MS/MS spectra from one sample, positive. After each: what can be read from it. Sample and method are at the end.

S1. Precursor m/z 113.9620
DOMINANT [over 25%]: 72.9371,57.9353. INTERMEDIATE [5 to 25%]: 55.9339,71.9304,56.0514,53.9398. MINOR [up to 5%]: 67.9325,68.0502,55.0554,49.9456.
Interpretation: Reads as inorganic or metal-containing ion. Elutes at 584 s.

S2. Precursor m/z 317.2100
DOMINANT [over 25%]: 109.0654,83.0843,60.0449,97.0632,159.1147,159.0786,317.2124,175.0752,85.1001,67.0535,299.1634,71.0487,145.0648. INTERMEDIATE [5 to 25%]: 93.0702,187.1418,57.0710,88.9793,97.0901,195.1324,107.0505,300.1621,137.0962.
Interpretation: Best ion formula, uncertain: C20H29O3+. Elutes at 579 s.

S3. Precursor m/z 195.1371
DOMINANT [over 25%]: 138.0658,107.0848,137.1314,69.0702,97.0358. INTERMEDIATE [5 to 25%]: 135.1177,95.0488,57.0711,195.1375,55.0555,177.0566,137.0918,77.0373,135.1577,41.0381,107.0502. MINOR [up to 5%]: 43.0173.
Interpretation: Best ion formula, uncertain: C12H19O2+. This spectrum alone may not be enough to confirm it. Elutes at 586 s.

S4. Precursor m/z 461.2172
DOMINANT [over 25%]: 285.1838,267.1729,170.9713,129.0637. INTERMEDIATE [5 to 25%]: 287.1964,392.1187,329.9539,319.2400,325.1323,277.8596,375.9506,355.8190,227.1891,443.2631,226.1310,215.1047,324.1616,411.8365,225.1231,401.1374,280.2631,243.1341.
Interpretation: Ion formula C25H33O8+; adduct and structure open. Much of the strong signal is not assigned to this ion. Elutes at 581 s.

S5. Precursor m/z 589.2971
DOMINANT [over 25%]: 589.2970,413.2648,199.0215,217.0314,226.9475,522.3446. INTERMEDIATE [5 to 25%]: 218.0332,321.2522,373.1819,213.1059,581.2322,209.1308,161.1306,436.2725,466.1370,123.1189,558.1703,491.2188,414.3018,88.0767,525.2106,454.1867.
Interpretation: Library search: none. No formula scored well. Precursor loses C6H8O6 to 413.2648. By mass alone: 88.0767 C4H10NO+. Elutes at 578 s.

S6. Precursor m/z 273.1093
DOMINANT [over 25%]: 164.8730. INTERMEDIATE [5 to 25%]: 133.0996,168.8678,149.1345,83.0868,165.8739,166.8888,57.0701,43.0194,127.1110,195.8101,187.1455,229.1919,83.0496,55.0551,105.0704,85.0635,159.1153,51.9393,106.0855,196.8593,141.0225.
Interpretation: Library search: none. No formula scored well. By mass alone: 106.0855 C4H12NO2+, 105.0704 C8H9+, 83.0496 C5H7O+, 57.0701 C4H9+, 55.0551 C4H7+. Elutes at 583 s.

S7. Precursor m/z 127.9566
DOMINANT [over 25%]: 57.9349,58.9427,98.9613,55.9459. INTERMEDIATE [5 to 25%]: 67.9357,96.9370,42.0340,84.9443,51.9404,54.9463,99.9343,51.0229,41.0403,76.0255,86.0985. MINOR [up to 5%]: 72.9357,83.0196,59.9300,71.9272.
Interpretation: Reads as inorganic or metal-containing ion. Elutes at 580 s.

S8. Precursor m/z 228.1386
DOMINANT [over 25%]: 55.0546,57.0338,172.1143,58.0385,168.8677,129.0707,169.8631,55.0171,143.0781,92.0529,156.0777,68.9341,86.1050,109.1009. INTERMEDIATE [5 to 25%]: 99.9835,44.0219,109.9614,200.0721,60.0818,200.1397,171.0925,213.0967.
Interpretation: C15H18NO+; most likely C15H17NO as [M+H]+. No structure assigned. Much of the strong signal is not assigned to this ion. Elutes at 582 s.

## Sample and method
Sample origin: Homo sapiens
Mass spectrometer: 6545 Q-TOF LC/MS
Sample: dose: 5 uL injection; method: reversed-phase LC
Dataset: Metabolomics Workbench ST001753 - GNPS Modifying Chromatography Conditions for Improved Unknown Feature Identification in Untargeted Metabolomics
Keywords: GNPS
